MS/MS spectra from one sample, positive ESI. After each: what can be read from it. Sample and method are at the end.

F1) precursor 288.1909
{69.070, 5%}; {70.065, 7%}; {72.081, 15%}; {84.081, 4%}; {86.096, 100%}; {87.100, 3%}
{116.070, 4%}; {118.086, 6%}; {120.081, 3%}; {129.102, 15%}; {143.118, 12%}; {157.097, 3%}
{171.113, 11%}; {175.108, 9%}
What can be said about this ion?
Tentatively Ile-Gly-Val, CCC(C)C(N)C(=O)NCC(=O)NC(C(=O)O)C(C)C or a related isomer (C13H25N3O4, [M+H]+). Class: Polypeptides. Retention 96 s.
Annotated peaks: m/z 69.070 C5H9+; m/z 70.065 C4H8N+; m/z 72.081 C4H10N+; m/z 86.096 C5H12N+; m/z 118.086 C5H12NO2+ loss of C8H14N2O2; m/z 129.102 C6H13N2O+ loss of C7H13NO3; m/z 143.118 C7H15N2O+ loss of C6H11NO3; m/z 171.113 C8H15N2O2+ loss of C5H11NO2; m/z 175.108 C7H15N2O3+ loss of C6H11NO
Possible structures for C13H25N3O4 [M+H]+ (probability): Ile-Gly-Val, CCC(C)C(N)C(=O)NCC(=O)NC(C(=O)O)C(C)C: 56%; Leu-Gly-Val, CC(C)CC(N)C(=O)NCC(=O)NC(C(=O)O)C(C)C: 6%; none of these: 38%

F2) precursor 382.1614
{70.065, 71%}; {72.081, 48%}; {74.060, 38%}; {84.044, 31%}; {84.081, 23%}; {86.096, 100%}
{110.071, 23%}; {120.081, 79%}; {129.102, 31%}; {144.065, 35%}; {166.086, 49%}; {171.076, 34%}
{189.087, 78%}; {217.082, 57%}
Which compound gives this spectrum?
Tentatively Asp-Thr-Phe, CC(O)C(NC(=O)C(N)CC(=O)O)C(=O)NC(Cc1ccccc1)C(=O)O or a related isomer (C17H23N3O7, [M+H]+). Retention 84 s.
Annotated peaks: m/z 70.065 C4H8N+; m/z 72.081 C4H10N+; m/z 74.060 C3H8NO+; m/z 84.044 C4H6NO+; m/z 84.081 C5H10N+; m/z 86.096 C5H12N+; m/z 110.071 C5H8N3+; m/z 120.081 C8H10N+; m/z 129.102 C6H13N2O+; m/z 144.065 C6H10NO3+; m/z 166.086 C9H12NO2+; m/z 171.076 C7H11N2O3+; m/z 189.087 C7H13N2O4+ loss of C10H11NO3; m/z 217.082 C8H13N2O5+ loss of C9H11NO2
Possible structures for C17H23N3O7 [M+H]+ (probability): Thr-Asp-Phe, CC(O)C(N)C(=O)NC(CC(=O)O)C(=O)NC(Cc1ccccc1)C(=O)O: 11%; Asp-Thr-Phe, CC(O)C(NC(=O)C(N)CC(=O)O)C(=O)NC(Cc1ccccc1)C(=O)O: 7%; Glu-Ser-Phe, NC(CCC(=O)O)C(=O)NC(CO)C(=O)NC(Cc1ccccc1)C(=O)O: 3%; none of these: 79%

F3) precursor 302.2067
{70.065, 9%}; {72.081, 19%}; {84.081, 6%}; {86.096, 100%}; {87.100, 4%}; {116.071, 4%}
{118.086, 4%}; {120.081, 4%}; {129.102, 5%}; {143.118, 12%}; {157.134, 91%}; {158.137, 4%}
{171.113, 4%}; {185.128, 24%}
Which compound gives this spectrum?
Tentatively Ala-Ile-Val, CCC(C)C(NC(=O)C(C)N)C(=O)NC(C(=O)O)C(C)C or a related isomer (C14H27N3O4, [M+H]+). Retention 95 s.
Annotated peaks: m/z 70.065 C4H8N+; m/z 72.081 C4H10N+; m/z 84.081 C5H10N+; m/z 86.096 C5H12N+; m/z 120.081 C8H10N+ loss of C6H18N2O4; m/z 129.102 C6H13N2O+ loss of C8H15NO3; m/z 143.118 C7H15N2O+ loss of C7H13NO3; m/z 157.134 C8H17N2O+ loss of C6H11NO3; m/z 171.113 C8H15N2O2+ loss of C6H13NO2; m/z 185.128 C9H17N2O2+ loss of C5H11NO2
Possible structures for C14H27N3O4 [M+H]+ (probability): Ala-Ile-Val, CCC(C)C(NC(=O)C(C)N)C(=O)NC(C(=O)O)C(C)C: 56%; Ala-Leu-Val, CC(C)CC(NC(=O)C(C)N)C(=O)NC(C(=O)O)C(C)C: 6%; none of these: 38%

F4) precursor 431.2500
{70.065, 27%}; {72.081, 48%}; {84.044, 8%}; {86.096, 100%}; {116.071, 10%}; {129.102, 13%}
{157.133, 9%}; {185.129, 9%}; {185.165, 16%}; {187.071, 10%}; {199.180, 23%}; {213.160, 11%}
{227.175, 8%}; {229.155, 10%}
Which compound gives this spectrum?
Tentatively CCC(C)C(N)C(=O)NC(C)C(=O)NC(C(=O)NC(CCC(=O)O)C(=O)O)C(C)C or a related isomer (C19H34N4O7, [M+H]+). Retention 92 s.
Annotated peaks: m/z 70.065 C4H8N+; m/z 72.081 C4H10N+; m/z 84.044 C4H6NO+; m/z 86.096 C5H12N+; m/z 116.071 C5H10NO2+; m/z 129.102 C6H13N2O+; m/z 157.133 C8H17N2O+; m/z 185.129 C9H17N2O2+; m/z 185.165 C10H21N2O+; m/z 187.071 C7H11N2O4+; m/z 199.180 C11H23N2O+; m/z 213.160 C11H21N2O2+; m/z 227.175 C12H23N2O2+; m/z 229.155 C11H21N2O3+

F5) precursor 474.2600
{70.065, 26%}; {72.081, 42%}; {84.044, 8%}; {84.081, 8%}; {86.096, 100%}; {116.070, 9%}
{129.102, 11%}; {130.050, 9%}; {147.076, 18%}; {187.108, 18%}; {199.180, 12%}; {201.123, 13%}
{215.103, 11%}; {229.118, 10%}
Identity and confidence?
Low-mass fragments fit 147.076 C5H11N2O3+, 130.050 C5H8NO3+, 116.070 C5H10NO2+, 86.096 C5H12N+, 84.081 C5H10N+, 84.044 C4H6NO+, 72.081 C4H10N+, 70.065 C4H8N+. Often a marker: 86.096 (leucine or isoleucine immonium), 70.065 (proline immonium); isomers are possible. Tentative formulas, best first: C25H36N3O6+ (score 0.08, explains 100%). Retention 84 s.

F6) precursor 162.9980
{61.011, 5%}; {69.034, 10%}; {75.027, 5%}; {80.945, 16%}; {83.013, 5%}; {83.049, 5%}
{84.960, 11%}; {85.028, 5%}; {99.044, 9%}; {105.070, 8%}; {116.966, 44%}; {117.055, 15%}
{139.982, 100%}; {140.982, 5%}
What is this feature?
Reads as inorganic or metal-containing ion. A better scan would help confirm this. Retention 79 s.

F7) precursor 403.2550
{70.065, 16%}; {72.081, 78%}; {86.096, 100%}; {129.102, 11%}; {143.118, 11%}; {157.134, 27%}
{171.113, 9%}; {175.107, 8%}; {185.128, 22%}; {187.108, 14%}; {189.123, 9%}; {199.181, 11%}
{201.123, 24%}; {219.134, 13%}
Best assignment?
C18H35N4O6+; most likely C18H34N4O6 as [M+H]+. No structure assigned. Retention 83 s.
Annotated peaks: m/z 70.065 C4H8N+; m/z 72.081 C4H10N+; m/z 86.096 C5H12N+; m/z 129.102 C6H13N2O+; m/z 143.118 C7H15N2O+; m/z 157.134 C8H17N2O+; m/z 171.113 C8H15N2O2+; m/z 175.107 C7H15N2O3+; m/z 185.128 C9H17N2O2+; m/z 187.108 C8H15N2O3+; m/z 189.123 C8H17N2O3+; m/z 199.181 C11H23N2O+; m/z 201.123 C9H17N2O3+; m/z 219.134 C9H19N2O4+ loss of C9H16N2O2

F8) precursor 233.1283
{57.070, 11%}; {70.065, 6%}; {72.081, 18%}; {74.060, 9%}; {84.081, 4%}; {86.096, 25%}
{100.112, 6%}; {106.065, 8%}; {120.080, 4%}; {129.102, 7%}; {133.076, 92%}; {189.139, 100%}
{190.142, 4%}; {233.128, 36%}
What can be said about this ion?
Ion formula probably C13H17N2O2+. Retention 82 s.
Annotated peaks: m/z 57.070 C4H9+ loss of C9H8N2O2; m/z 70.065 C4H8N+ loss of C9H9NO2; m/z 72.081 C4H10N+ loss of C9H7NO2; m/z 74.060 C3H8NO+ loss of C10H9NO; m/z 84.081 C5H10N+ loss of C8H7NO2; m/z 86.096 C5H12N+ loss of C8H5NO2; m/z 106.065 C7H8N+ loss of C6H9NO2; m/z 120.080 C8H10N+ loss of C5H7NO2; m/z 129.102 C6H13N2O+ loss of C7H4O; m/z 133.076 C8H9N2+ loss of C5H8O2; m/z 189.139 C12H17N2+ loss of CO2; m/z 233.128 precursor

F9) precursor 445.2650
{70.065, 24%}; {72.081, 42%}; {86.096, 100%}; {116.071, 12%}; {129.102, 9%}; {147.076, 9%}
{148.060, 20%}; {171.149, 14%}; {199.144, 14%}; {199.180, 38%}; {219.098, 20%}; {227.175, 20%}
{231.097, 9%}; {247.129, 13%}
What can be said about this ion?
Tentatively CCC(C)C(NC(=O)C(N)CC(C)C)C(=O)NC(C)C(=O)NC(CCC(=O)O)C(=O)O or a related isomer (C20H36N4O7, [M+H]+). Retention 75 s.
Annotated peaks: m/z 70.065 C4H8N+; m/z 72.081 C4H10N+; m/z 86.096 C5H12N+; m/z 116.071 C5H10NO2+; m/z 129.102 C6H13N2O+; m/z 147.076 C5H11N2O3+; m/z 148.060 C5H10NO4+; m/z 171.149 C9H19N2O+; m/z 199.144 C10H19N2O2+; m/z 199.180 C11H23N2O+; m/z 219.098 C8H15N2O5+; m/z 227.175 C12H23N2O2+; m/z 231.097 C9H15N2O5+; m/z 247.129 C10H19N2O5+ loss of C10H18N2O2

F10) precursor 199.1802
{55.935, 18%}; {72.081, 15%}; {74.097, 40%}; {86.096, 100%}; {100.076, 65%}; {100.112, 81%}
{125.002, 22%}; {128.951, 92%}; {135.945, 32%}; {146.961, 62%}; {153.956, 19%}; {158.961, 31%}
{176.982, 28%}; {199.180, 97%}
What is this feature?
Ion formula probably C11H23N2O+. A better scan would help confirm this. Retention 74 s.

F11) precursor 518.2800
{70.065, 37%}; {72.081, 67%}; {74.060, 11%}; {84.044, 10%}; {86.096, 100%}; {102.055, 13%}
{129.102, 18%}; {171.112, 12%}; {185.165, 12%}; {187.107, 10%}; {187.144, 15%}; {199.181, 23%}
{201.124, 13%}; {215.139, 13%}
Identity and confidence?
Ion formula probably C22H40N5O9+. A better scan would help confirm this. Retention 83 s.
Annotated peaks: m/z 70.065 C4H8N+; m/z 72.081 C4H10N+; m/z 74.060 C3H8NO+; m/z 84.044 C4H6NO+; m/z 86.096 C5H12N+; m/z 102.055 C4H8NO2+; m/z 129.102 C6H13N2O+; m/z 171.112 C8H15N2O2+; m/z 185.165 C10H21N2O+; m/z 187.107 C8H15N2O3+; m/z 187.144 C9H19N2O2+; m/z 199.181 C11H23N2O+; m/z 201.124 C9H17N2O3+; m/z 215.139 C10H19N2O3+

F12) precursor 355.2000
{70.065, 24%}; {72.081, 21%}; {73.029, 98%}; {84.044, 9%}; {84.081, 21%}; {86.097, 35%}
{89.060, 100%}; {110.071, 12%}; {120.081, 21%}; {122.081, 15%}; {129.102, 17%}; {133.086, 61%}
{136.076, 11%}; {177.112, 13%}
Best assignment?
Low-mass fragments fit 136.076 C8H10NO+, 129.102 C6H13N2O+, 122.081 C4H12NO3+, 120.081 C8H10N+, 89.060 C4H9O2+, 86.097 C5H12N+, 84.081 C5H10N+, 84.044 C4H6NO+, 73.029 C3H5O2+, 72.081 C4H10N+, 70.065 C4H8N+. Often a marker: 120.081 (phenylalanine immonium), 89.060 (polyethylene glycol unit), 86.097 (leucine or isoleucine immonium); isomers are possible. Retention 72 s.

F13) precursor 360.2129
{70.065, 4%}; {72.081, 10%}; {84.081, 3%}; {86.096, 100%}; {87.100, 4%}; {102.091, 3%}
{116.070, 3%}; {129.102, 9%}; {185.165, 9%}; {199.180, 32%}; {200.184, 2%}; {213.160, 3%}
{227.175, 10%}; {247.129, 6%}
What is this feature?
C16H30N3O6+; most likely C16H29N3O6 as [M+H]+. No structure assigned. Retention 70 s.
Annotated peaks: m/z 72.081 C4H10N+; m/z 86.096 C5H12N+; m/z 129.102 C6H13N2O+; m/z 185.165 C10H21N2O+ loss of C6H9NO5; m/z 199.180 C11H23N2O+ loss of C5H7NO5; m/z 227.175 C12H23N2O2+ loss of C4H7NO4; m/z 247.129 C10H19N2O5+ loss of C6H11NO
Possible structures for C16H29N3O6 [M+H]+ (probability): Ile-Ile-Asp, CCC(C)C(N)C(=O)NC(C(=O)NC(CC(=O)O)C(=O)O)C(C)CC: 11%; Ile-Leu-Asp, CCC(C)C(N)C(=O)NC(CC(C)C)C(=O)NC(CC(=O)O)C(=O)O: 9%; Leu-Ile-Asp, CCC(C)C(NC(=O)C(N)CC(C)C)C(=O)NC(CC(=O)O)C(=O)O: 8%; Leu-Leu-Asp, CC(C)CC(N)C(=O)NC(CC(C)C)C(=O)NC(CC(=O)O)C(=O)O: 6%; none of these: 66%

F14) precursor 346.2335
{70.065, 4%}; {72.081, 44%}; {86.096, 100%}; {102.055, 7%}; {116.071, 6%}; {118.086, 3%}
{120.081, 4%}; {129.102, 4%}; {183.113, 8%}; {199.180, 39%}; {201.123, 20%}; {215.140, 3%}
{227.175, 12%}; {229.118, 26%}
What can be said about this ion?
Tentatively Leu-Thr-Ile, CCC(C)C(NC(=O)C(NC(=O)C(N)CC(C)C)C(C)O)C(=O)O or a related isomer (C16H31N3O5, [M+H]+). Class: Polypeptides. Retention 79 s.
Annotated peaks: m/z 70.065 C4H8N+; m/z 72.081 C4H10N+; m/z 86.096 C5H12N+; m/z 102.055 C4H8NO2+; m/z 116.071 C5H10NO2+; m/z 129.102 C6H13N2O+; m/z 183.113 C9H15N2O2+ loss of C7H17NO3; m/z 199.180 C11H23N2O+ loss of C5H9NO4; m/z 201.123 C9H17N2O3+ loss of C7H15NO2; m/z 227.175 C12H23N2O2+ loss of C4H9NO3; m/z 229.118 C10H17N2O4+ loss of C6H15NO

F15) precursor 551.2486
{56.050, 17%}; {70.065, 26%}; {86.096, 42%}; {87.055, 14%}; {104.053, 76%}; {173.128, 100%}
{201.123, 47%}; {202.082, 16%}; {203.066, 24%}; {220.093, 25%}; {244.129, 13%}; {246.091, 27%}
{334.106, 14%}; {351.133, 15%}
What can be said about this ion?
Tentatively CCC(C)C(NC(=O)C(N)CO)C(=O)NC(CCSC)C(=O)NC(CC(N)=O)C(=O)NC(CO)C(=O)O or a related isomer (C21H38N6O9S, [M+H]+). Retention 86 s.
Annotated peaks: m/z 56.050 C3H6N+; m/z 70.065 C4H8N+; m/z 86.096 C5H12N+; m/z 87.055 C3H7N2O+; m/z 104.053 C4H10NS+; m/z 173.128 C8H17N2O2+; m/z 201.123 C9H17N2O3+; m/z 202.082 C7H12N3O4+; m/z 203.066 C7H11N2O5+; m/z 220.093 C7H14N3O5+; m/z 244.129 C10H18N3O4+; m/z 351.133 C12H23N4O6S+
Possible structures for C21H38N6O9S [M+H]+ (probability): CCC(C)C(NC(=O)C(N)CO)C(=O)NC(CCSC)C(=O)NC(CC(N)=O)C(=O)NC(CO)C(=O)O: 18%; none of these: 82%

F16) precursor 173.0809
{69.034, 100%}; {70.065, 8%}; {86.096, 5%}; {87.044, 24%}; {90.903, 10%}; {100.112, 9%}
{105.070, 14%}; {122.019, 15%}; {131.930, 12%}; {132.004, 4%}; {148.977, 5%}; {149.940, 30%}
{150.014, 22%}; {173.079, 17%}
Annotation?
Composition C8H13O4+; not identified further. A better scan would help confirm this. Retention 92 s.
Annotated peaks: m/z 69.034 C4H5O+ loss of C4H8O3; m/z 87.044 C4H7O2+ loss of C4H6O2

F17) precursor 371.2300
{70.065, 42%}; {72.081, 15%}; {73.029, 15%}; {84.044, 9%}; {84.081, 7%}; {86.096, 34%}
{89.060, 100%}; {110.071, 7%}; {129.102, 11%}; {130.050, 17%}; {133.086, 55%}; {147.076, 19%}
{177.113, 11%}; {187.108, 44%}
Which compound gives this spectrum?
Low-mass fragments fit 147.076 C5H11N2O3+, 130.050 C5H8NO3+, 110.071 C5H8N3+, 89.060 C4H9O2+, 86.096 C5H12N+, 84.081 C5H10N+, 84.044 C4H6NO+, 73.029 C3H5O2+, 72.081 C4H10N+, 70.065 C4H8N+. Often a marker: 89.060 (polyethylene glycol unit), 86.096 (leucine or isoleucine immonium), 70.065 (proline immonium); isomers are possible. Retention 77 s.

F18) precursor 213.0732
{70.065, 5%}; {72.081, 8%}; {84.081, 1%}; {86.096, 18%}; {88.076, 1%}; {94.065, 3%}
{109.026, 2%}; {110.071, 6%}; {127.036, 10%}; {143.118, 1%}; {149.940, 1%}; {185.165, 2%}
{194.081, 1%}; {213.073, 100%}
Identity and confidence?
Low-mass fragments fit 110.071 C5H8N3+, 94.065 C6H8N+, 70.065 C4H8N+. Often a marker: 110.071 (histidine immonium), 70.065 (proline immonium); isomers are possible. Retention 90 s.

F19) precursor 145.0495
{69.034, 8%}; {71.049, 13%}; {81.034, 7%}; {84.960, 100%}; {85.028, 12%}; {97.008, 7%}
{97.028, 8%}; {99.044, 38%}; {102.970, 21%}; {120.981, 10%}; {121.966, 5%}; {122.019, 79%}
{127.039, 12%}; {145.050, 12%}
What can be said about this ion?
Ion formula probably C6H9O4+. Some main peaks are unassigned, so the spectrum may be mixed. Retention 80 s.

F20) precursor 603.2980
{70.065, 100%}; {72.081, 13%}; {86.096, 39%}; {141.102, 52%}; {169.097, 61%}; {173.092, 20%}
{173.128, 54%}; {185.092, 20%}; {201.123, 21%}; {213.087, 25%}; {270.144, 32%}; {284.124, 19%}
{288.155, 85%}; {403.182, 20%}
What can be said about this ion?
Low-mass fragments fit 141.102 C7H13N2O+, 86.096 C5H12N+, 72.081 C4H10N+, 70.065 C4H8N+. Often a marker: 86.096 (leucine or isoleucine immonium), 70.065 (proline immonium); isomers are possible. Tentative formulas, best first: C25H43N6O11+ (score 0.14, explains 100%). Retention 86 s.

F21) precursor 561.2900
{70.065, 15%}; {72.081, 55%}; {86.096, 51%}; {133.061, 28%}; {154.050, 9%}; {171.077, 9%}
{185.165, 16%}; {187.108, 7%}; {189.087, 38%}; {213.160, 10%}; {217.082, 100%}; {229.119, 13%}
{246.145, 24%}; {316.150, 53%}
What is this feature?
Low-mass fragments fit 86.096 C5H12N+, 72.081 C4H10N+, 70.065 C4H8N+. Often a marker: 86.096 (leucine or isoleucine immonium); isomers are possible. Retention 71 s.

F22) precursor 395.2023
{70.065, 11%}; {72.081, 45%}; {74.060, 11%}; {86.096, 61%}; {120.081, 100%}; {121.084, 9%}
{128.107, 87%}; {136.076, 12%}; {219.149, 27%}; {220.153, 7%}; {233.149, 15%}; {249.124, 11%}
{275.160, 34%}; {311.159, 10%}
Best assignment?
Losses from the precursor: C6H10O5 to 233.149. Low-mass fragments fit 136.076 C8H10NO+, 120.081 C8H10N+, 86.096 C5H12N+, 74.060 C3H8NO+, 72.081 C4H10N+, 70.065 C4H8N+. Often a marker: 120.081 (phenylalanine immonium), 86.096 (leucine or isoleucine immonium); isomers are possible. Tentative formulas, best first: C16H31N2O9+ (score 0.34, explains 93%). Retention 75 s.

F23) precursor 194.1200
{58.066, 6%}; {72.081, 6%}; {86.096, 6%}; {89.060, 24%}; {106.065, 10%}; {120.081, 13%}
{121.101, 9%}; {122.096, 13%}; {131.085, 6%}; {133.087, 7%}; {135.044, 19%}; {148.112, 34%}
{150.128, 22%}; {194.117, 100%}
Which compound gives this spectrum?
C11H16NO2+; most likely C11H15NO2 as [M+H]+. No structure assigned. Retention 97 s.
Annotated peaks: m/z 58.066 C3H8N+ loss of C8H8O2; m/z 72.081 C4H10N+ loss of C7H6O2; m/z 86.096 C5H12N+ loss of C6H4O2; m/z 106.065 C7H8N+ loss of C4H8O2; m/z 120.081 C8H10N+ loss of C3H6O2; m/z 121.101 C9H13+ loss of C2H3NO2; m/z 122.096 C8H12N+ loss of C3H4O2; m/z 131.085 C10H11+ loss of CH5NO2; m/z 135.044 C8H7O2+ loss of C3H9N; m/z 148.112 C10H14N+ loss of CH2O2; m/z 150.128 C10H16N+ loss of CO2; m/z 194.117 precursor

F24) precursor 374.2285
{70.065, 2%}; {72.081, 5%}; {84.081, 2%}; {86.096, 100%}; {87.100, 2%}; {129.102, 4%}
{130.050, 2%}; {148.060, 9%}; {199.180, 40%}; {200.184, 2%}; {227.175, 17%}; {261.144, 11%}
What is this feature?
Tentatively Ile-Ile-Glu, CCC(C)C(N)C(=O)NC(C(=O)NC(CCC(=O)O)C(=O)O)C(C)CC or a related isomer (C17H31N3O6, [M+H]+). Retention 78 s.
Annotated peaks: m/z 72.081 C4H10N+; m/z 86.096 C5H12N+; m/z 148.060 C5H10NO4+; m/z 199.180 C11H23N2O+ loss of C6H9NO5; m/z 227.175 C12H23N2O2+ loss of C5H9NO4; m/z 261.144 C11H21N2O5+ loss of C6H11NO
Possible structures for C17H31N3O6 [M+H]+ (probability): Ile-Ile-Glu, CCC(C)C(N)C(=O)NC(C(=O)NC(CCC(=O)O)C(=O)O)C(C)CC: 17%; Leu-Leu-Glu, CC(C)CC(N)C(=O)NC(CC(C)C)C(=O)NC(CCC(=O)O)C(=O)O: 10%; Ile-Leu-Glu, CCC(C)C(N)C(=O)NC(CC(C)C)C(=O)NC(CCC(=O)O)C(=O)O: 7%; Leu-Ile-Glu, CCC(C)C(NC(=O)C(N)CC(C)C)C(=O)NC(CCC(=O)O)C(=O)O: 5%; none of these: 61%

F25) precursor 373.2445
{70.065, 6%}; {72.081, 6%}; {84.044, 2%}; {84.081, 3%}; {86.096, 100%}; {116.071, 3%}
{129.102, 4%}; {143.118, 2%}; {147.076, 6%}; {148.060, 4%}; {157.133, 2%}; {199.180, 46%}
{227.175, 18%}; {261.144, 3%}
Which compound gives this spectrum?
Ion formula probably C17H33N4O5+. Another ion of the same compound would help confirm this. Retention 88 s.
Annotated peaks: m/z 70.065 C4H8N+; m/z 72.081 C4H10N+; m/z 86.096 C5H12N+; m/z 129.102 C6H13N2O+; m/z 147.076 C5H11N2O3+; m/z 148.060 C5H10NO4+; m/z 199.180 C11H23N2O+ loss of C6H10N2O4; m/z 227.175 C12H23N2O2+ loss of C5H10N2O3

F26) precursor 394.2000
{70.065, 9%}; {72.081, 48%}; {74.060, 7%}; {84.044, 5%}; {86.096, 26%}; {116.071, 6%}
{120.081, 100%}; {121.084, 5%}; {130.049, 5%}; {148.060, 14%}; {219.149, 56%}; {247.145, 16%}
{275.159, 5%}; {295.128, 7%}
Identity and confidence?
Low-mass fragments fit 120.081 C8H10N+, 116.071 C5H10NO2+, 86.096 C5H12N+, 74.060 C3H8NO+, 72.081 C4H10N+, 70.065 C4H8N+. Often a marker: 120.081 (phenylalanine immonium), 86.096 (leucine or isoleucine immonium); isomers are possible. Tentative formulas, best first: C16H32N3O6S+ (score 0.24, explains 90%). Retention 81 s.

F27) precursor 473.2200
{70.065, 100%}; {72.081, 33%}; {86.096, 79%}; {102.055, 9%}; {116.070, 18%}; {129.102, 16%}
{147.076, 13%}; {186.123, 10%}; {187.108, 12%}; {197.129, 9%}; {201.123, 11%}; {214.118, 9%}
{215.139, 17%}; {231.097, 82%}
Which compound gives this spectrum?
Low-mass fragments fit 147.076 C5H11N2O3+, 116.070 C5H10NO2+, 102.055 C4H8NO2+, 86.096 C5H12N+, 72.081 C4H10N+, 70.065 C4H8N+. Often a marker: 86.096 (leucine or isoleucine immonium), 70.065 (proline immonium); isomers are possible. Retention 81 s.

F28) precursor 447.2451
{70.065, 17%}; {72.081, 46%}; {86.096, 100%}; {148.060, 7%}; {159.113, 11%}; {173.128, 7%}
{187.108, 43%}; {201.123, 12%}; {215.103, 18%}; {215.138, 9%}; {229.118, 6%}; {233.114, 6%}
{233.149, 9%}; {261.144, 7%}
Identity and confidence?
C19H35N4O8+; most likely C19H34N4O8 as [M+H]+. No structure assigned. Retention 89 s.
Annotated peaks: m/z 70.065 C4H8N+; m/z 72.081 C4H10N+; m/z 86.096 C5H12N+; m/z 148.060 C5H10NO4+; m/z 159.113 C7H15N2O2+; m/z 173.128 C8H17N2O2+; m/z 187.108 C8H15N2O3+; m/z 201.123 C9H17N2O3+; m/z 215.103 C9H15N2O4+; m/z 215.138 C10H19N2O3+; m/z 229.118 C10H17N2O4+; m/z 233.114 C9H17N2O5+; m/z 233.149 C10H21N2O4+; m/z 261.144 C11H21N2O5+ loss of C8H14N2O3

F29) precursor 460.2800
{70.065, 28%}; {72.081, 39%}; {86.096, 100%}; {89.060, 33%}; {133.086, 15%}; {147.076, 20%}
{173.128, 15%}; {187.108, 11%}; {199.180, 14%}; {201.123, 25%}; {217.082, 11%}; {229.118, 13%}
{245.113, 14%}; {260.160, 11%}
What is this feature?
Low-mass fragments fit 147.076 C5H11N2O3+, 89.060 C4H9O2+, 86.096 C5H12N+, 72.081 C4H10N+, 70.065 C4H8N+. Often a marker: 89.060 (polyethylene glycol unit), 86.096 (leucine or isoleucine immonium), 70.065 (proline immonium); isomers are possible. Tentative formulas, best first: C25H38N3O5+ (score 0.34, explains 100%). Retention 74 s.

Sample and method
Source given for the study: environmental samples
Instrument: Q Exactive
Preparation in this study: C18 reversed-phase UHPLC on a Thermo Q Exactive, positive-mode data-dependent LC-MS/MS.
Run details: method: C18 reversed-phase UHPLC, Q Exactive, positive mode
Data set: EMP 500 Metabolomics
